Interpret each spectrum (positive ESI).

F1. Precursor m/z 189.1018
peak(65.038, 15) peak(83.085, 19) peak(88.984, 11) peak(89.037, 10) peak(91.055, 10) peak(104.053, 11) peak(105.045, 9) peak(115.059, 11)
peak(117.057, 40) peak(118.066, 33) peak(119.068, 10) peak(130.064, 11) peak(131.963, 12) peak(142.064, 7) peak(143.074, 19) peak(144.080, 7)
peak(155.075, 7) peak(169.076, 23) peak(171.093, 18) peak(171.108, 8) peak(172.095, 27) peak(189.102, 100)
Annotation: C11H13N2O+; most likely C11H12N2O as [M+H]+. No structure assigned. tR 18.5 min.

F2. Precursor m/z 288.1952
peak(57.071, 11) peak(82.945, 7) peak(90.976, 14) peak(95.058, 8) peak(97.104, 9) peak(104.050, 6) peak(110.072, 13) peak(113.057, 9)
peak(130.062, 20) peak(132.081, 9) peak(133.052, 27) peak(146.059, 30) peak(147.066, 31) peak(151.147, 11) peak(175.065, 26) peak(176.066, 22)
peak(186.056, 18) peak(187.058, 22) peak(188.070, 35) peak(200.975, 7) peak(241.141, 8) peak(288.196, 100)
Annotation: The ion is C18H26NO2+. A better scan would help confirm this. tR 18.5 min.

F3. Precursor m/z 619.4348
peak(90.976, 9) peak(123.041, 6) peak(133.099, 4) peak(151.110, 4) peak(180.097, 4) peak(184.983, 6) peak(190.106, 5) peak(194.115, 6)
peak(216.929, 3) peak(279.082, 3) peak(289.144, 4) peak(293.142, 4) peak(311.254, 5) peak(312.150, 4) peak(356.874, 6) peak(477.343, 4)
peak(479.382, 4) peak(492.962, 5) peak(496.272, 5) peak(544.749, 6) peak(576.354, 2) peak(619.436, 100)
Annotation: Best ion formula, uncertain: C40H59O5+. A better scan would help confirm this. tR 18.6 min.

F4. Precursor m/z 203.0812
peak(77.037, 12) peak(82.031, 10) peak(82.073, 6) peak(90.035, 13) peak(130.026, 8) peak(130.041, 9) peak(130.064, 10)(C9H8N+ (C2H3NO2 lost)) peak(144.044, 12)(C9H6NO+ (C2H5NO lost))
peak(167.060, 12)(C11H7N2+ (2 H2O lost)) peak(185.071, 100)(C11H9N2O+ (H2O lost)) peak(186.075, 13) peak(203.082, 38)(precursor)
Annotation: [M+H]+ of C11H10N2O2; best candidate, uncertain: Vasicinone, O=c1c2ccccc2nc2n1CCC2O. Likely class: Diazanaphthalenes. tR 18.6 min.
Chance of each structure for C11H10N2O2 [M+H]+: Vasicinone, O=c1c2ccccc2nc2n1CCC2O (64%); something else (36%)

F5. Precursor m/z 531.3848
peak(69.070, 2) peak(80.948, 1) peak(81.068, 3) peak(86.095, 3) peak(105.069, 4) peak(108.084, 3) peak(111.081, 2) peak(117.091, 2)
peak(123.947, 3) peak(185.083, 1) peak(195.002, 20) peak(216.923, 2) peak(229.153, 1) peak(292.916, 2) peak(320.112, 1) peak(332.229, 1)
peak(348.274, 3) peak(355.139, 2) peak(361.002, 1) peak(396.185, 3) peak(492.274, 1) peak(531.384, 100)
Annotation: Small ions: 117.091 C6H13O2+, 69.070 C5H9+. tR 18.6 min.

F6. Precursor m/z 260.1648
peak(55.055, 9)(C4H7+) peak(102.046, 13)(C8H6+•) peak(104.048, 13) peak(116.056, 5) peak(118.065, 5)(C8H8N+) peak(129.056, 9) peak(132.083, 7) peak(135.115, 7)
peak(143.068, 6) peak(146.061, 85)(C9H8NO+) peak(147.068, 17)(C9H9NO+•) peak(158.062, 7) peak(161.048, 6) peak(175.062, 61)(C10H9NO2+•) peak(188.069, 21) peak(189.132, 4)
peak(212.869, 4) peak(260.165, 100)(precursor)
Annotation: [M+H]+ of C16H21NO2; best candidate, uncertain: 2-heptyl-3-hydroxy-4(1H)-Quinolone, CCCCCCCc1nc2ccccc2c(O)c1O. A better scan would help confirm this. tR 18.6 min.
Chance of each structure for C16H21NO2 [M+H]+: 2-heptyl-3-hydroxy-4(1H)-Quinolone, CCCCCCCc1nc2ccccc2c(O)c1O (66%); something else (34%)

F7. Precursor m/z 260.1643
peak(116.041, 3) peak(117.058, 3)(C8H7N+•) peak(118.066, 6)(C8H8N+) peak(128.049, 1)(C9H6N+) peak(130.065, 2)(C9H8N+) peak(136.920, 5) peak(146.060, 23)(C9H8NO+) peak(147.068, 13)(C9H9NO+•)
peak(148.071, 3) peak(160.038, 3) peak(170.058, 2) peak(174.055, 3)(C10H8NO2+ (C6H14 lost)) peak(175.062, 5)(C10H9NO2+•) peak(186.055, 2) peak(188.069, 5) peak(260.165, 100)(precursor)
Annotation: [M+H]+ of C16H21NO2; best candidate, uncertain: 2-heptyl-3-hydroxy-4(1H)-Quinolone, CCCCCCCc1nc2ccccc2c(O)c1O. tR 18.6 min.
Chance of each structure for C16H21NO2 [M+H]+: 2-heptyl-3-hydroxy-4(1H)-Quinolone, CCCCCCCc1nc2ccccc2c(O)c1O (68%); something else (32%)

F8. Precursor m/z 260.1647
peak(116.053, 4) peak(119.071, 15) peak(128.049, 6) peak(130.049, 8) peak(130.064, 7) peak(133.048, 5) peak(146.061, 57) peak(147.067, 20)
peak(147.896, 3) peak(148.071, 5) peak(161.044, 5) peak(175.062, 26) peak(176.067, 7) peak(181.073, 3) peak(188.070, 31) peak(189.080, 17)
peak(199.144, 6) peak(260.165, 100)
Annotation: The ion is C16H22NO2+. A better scan would help confirm this. tR 18.6 min.

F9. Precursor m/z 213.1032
peak(114.954, 5) peak(117.056, 5) peak(143.070, 8) peak(144.080, 7)(C10H10N+ (C3H3NO lost)) peak(155.060, 10)(C10H7N2+ (C3H6O lost)) peak(168.066, 6) peak(169.076, 23)(C11H9N2+ (C2H4O lost)) peak(170.083, 34)(C11H10N2+•)
peak(198.079, 26)(C12H10N2O+•) peak(213.103, 100)(precursor)
Annotation: Likely Harmine, COc1ccc2c(c1)[nH]c1c(C)nccc12 (C13H12N2O, [M+H]+). tR 18.6 min.
Chance of each structure for C13H12N2O [M+H]+: Harmine, COc1ccc2c(c1)[nH]c1c(C)nccc12 (86%); something else (14%)

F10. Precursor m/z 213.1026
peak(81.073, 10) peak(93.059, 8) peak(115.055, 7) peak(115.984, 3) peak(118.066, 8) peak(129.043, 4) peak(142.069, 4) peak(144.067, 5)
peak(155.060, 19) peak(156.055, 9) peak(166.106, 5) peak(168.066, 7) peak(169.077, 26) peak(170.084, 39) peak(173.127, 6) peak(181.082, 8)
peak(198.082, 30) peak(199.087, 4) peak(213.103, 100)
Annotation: The ion is C13H13N2O+. A better scan would help confirm this. tR 18.6 min.

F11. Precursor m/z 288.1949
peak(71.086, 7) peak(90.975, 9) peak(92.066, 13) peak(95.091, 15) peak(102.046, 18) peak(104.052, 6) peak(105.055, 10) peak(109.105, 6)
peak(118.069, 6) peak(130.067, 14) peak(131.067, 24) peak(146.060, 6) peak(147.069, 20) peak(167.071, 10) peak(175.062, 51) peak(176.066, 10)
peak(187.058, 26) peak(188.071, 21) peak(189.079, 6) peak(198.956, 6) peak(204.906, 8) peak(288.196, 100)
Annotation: The ion is C18H26NO2+. A better scan would help confirm this. tR 18.7 min.

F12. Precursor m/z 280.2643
peak(55.054, 71)(C4H7+) peak(67.053, 27)(C5H7+) peak(69.070, 22)(C5H9+) peak(81.070, 73)(C6H9+) peak(83.086, 70)(C6H11+) peak(95.085, 100)(C7H11+) peak(97.065, 28)(C6H9O+) peak(97.101, 55)(C7H13+)
peak(100.075, 44)(C5H10NO+) peak(107.085, 35)(C8H11+) peak(109.100, 38)(C8H13+) peak(111.080, 29)(C7H11O+) peak(121.101, 21)(C9H13+) peak(123.116, 31)(C9H15+) peak(126.092, 22)(C7H12NO+) peak(128.107, 30)(C7H14NO+)
peak(129.110, 19) peak(133.099, 26) peak(142.121, 31) peak(147.117, 28)(C11H15+) peak(263.237, 34)(C18H31O+ (NH3 lost)) peak(280.260, 21)(precursor)
Annotation: A weak lead: FA 18:2 amide, C18H33NO, [M+H]+. tR 18.7 min.

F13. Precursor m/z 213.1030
peak(77.041, 9) peak(82.944, 7) peak(118.055, 5) peak(118.065, 8)(C8H8N+ (C5H5NO lost)) peak(128.051, 9) peak(129.069, 7)(C10H9+ (C3H4N2O lost)) peak(144.081, 15)(C10H10N+ (C3H3NO lost)) peak(145.084, 8)
peak(156.063, 4) peak(168.064, 5) peak(169.078, 31) peak(170.084, 55)(C11H10N2+•) peak(198.079, 38)(C12H10N2O+•) peak(213.102, 100)(precursor)
Annotation: Best ion formula, uncertain: C13H13N2O+. A better scan would help confirm this. tR 18.7 min.
Chance of each structure for C13H12N2O [M+H]+: Harmine, COc1ccc2c(c1)[nH]c1c(C)nccc12 (21%); 6-Methoxyharman, COc1ccc2[nH]c3c(C)nccc3c2c1 (6%); something else (73%)

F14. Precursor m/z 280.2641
peak(55.055, 100)(C4H7+) peak(57.070, 19)(C4H9+) peak(67.054, 49)(C5H7+) peak(69.069, 23) peak(81.070, 86)(C6H9+) peak(83.086, 25)(C6H11+) peak(93.073, 18) peak(95.085, 60)(C7H11+)
peak(97.065, 25)(C6H9O+) peak(97.101, 77)(C7H13+) peak(100.077, 28) peak(109.101, 42)(C8H13+) peak(110.110, 19) peak(119.086, 28)(C9H11+) peak(121.101, 24)(C9H13+) peak(123.081, 21)(C8H11O+)
peak(123.117, 67)(C9H15+) peak(139.114, 28) peak(165.163, 22)(C12H21+) peak(189.165, 21) peak(263.240, 35) peak(280.265, 30)(precursor)
Annotation: A weak lead: FA 18:2 amide, C18H33NO, [M+H]+. tR 18.7 min.

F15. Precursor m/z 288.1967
peak(81.073, 8) peak(83.016, 6) peak(85.031, 9) peak(91.057, 5) peak(105.052, 6) peak(111.117, 5)(C8H15+) peak(118.065, 5)(C8H8N+) peak(146.061, 49)(C9H8NO+)
peak(147.066, 20) peak(148.071, 3) peak(158.098, 5) peak(162.059, 6) peak(173.078, 5) peak(174.055, 7)(C10H8NO2+) peak(175.062, 11)(C10H9NO2+•) peak(176.064, 8)
peak(180.130, 10) peak(188.071, 15)(C11H10NO2+) peak(189.074, 6) peak(288.197, 100)(precursor)
Annotation: The ion is C18H26NO2+. A better scan would help confirm this. tR 18.7 min.

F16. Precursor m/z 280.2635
peak(67.055, 19)(C5H7+) peak(69.034, 23)(C4H5O+) peak(69.070, 85)(C5H9+) peak(71.086, 19)(C5H11+) peak(79.054, 17)(C6H7+) peak(81.070, 41)(C6H9+) peak(83.085, 45)(C6H11+) peak(95.085, 100)(C7H11+)
peak(97.065, 29)(C6H9O+) peak(97.102, 24) peak(105.069, 17)(C8H9+) peak(109.101, 22)(C8H13+) peak(114.093, 24) peak(121.101, 21)(C9H13+) peak(123.115, 22) peak(147.115, 22)
peak(149.133, 17)(C11H17+) peak(151.110, 17) peak(168.138, 20)(C10H18NO+) peak(245.224, 20) peak(263.236, 39)(C18H31O+ (NH3 lost)) peak(280.267, 19)
Annotation: A weak lead: FA 18:2 amide, C18H33NO, [M+H]+. tR 18.7 min.

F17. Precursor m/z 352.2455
peak(55.055, 9)(C4H7+) peak(61.012, 8) peak(67.007, 10) peak(78.959, 7) peak(80.948, 9) peak(81.018, 100)(CH5O4+) peak(90.976, 7) peak(94.028, 13)(C5H4NO+)
peak(101.048, 14) peak(108.043, 9) peak(110.105, 7) peak(113.075, 7) peak(122.058, 14)(C5H9NNaO+) peak(136.075, 21)(C8H10NO+) peak(150.088, 15)(C7H13NNaO+) peak(151.094, 9)
peak(165.113, 16)(C7H17O4+) peak(185.120, 7) peak(194.115, 65)(C9H17NNaO2+) peak(209.191, 6)(C14H25O+) peak(256.062, 6) peak(312.170, 7)
Annotation: C18H35NNaO4+; most likely C18H35NO4 as [M+Na]+. No structure assigned. tR 18.7 min.
Chance of each structure for C18H35NO4 [M+Na]+: CCCCCCCCC1OOC(CCCCCCCC(N)=O)O1 (in silico) (19%); something else (81%)

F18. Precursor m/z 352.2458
peak(61.011, 8) peak(80.950, 5) peak(81.018, 100)(CH5O4+) peak(90.976, 13) peak(94.028, 25)(C5H4NO+) peak(108.042, 10)(C4H7NNaO+) peak(113.078, 7) peak(123.064, 4)
peak(129.072, 6) peak(136.074, 9)(C6H11NNaO+) peak(150.089, 18)(C7H13NNaO+) peak(165.112, 18)(C7H17O4+) peak(194.116, 40) peak(210.108, 6)
Annotation: C18H35NNaO4+; most likely C18H35NO4 as [M+Na]+. No structure assigned. tR 18.7 min.
Chance of each structure for C18H35NO4 [M+Na]+: CCCCCCCCC1OOC(CCCCCCCC(N)=O)O1 (in silico) (19%); something else (81%)

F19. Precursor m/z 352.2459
peak(61.011, 12) peak(80.949, 10) peak(81.018, 100)(CH5O4+) peak(81.070, 6)(C6H9+) peak(82.021, 5) peak(94.026, 19)(C3H5NNaO+) peak(95.034, 4)(C2H7O4+) peak(99.062, 4)
peak(108.043, 4)(C4H7NNaO+) peak(109.049, 7)(C3H9O4+) peak(127.093, 4) peak(136.073, 5)(C6H11NNaO+) peak(150.089, 4)(C7H13NNaO+) peak(165.114, 12) peak(194.115, 34)(C9H17NNaO2+) peak(210.112, 7)
Annotation: C18H35NNaO4+; most likely C18H35NO4 as [M+Na]+. No structure assigned. tR 18.7 min.
Chance of each structure for C18H35NO4 [M+Na]+: CCCCCCCCC1OOC(CCCCCCCC(N)=O)O1 (in silico) (19%); something else (81%)

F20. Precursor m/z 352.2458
peak(61.010, 48) peak(67.002, 23)(H3O4+) peak(75.027, 24) peak(79.060, 13) peak(81.018, 100)(CH5O4+) peak(81.070, 24)(C6H9+) peak(94.026, 65)(C3H5NNaO+) peak(97.047, 14)
peak(99.064, 21) peak(101.042, 27) peak(108.041, 24)(C4H7NNaO+) peak(109.050, 11)(C3H9O4+) peak(120.049, 16) peak(122.057, 19)(C5H9NNaO+) peak(123.114, 13) peak(136.119, 18)
peak(145.103, 14) peak(165.115, 13)(C10H15NO+•) peak(167.104, 13)(C8H16NaO2+) peak(169.161, 13) peak(194.113, 27) peak(214.918, 12)
Annotation: Best ion formula, uncertain: C18H35NNaO4+. tR 18.7 min.

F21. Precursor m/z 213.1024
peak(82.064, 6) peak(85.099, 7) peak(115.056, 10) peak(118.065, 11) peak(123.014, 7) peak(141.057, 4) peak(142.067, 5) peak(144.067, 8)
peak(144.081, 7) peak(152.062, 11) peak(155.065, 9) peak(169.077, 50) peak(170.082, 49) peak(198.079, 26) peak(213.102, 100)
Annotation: The ion is C13H13N2O+. A better scan would help confirm this. tR 18.7 min.

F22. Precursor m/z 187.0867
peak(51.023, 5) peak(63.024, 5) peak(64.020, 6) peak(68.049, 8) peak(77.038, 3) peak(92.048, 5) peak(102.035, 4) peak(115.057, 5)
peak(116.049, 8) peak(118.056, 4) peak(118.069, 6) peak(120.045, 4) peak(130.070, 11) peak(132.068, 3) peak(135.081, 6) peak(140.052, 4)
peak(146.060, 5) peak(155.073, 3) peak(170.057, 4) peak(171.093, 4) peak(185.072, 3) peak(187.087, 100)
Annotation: The ion is C11H11N2O+. tR 18.7 min.

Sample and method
Species: Pseudomonas aeruginosa
Acquired on: timsTOF Pro
Study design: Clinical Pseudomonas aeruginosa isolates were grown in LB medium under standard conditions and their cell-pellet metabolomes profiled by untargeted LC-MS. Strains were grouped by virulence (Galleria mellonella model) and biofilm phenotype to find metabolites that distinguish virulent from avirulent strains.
Sample: strain: isolate CH4681; material: bacterial cell pellet; method: reversed-phase C18 LC-MS, ESI positive, timsTOF Pro; time: grown to OD600 about 2; extract: methanol; medium: LB medium
Data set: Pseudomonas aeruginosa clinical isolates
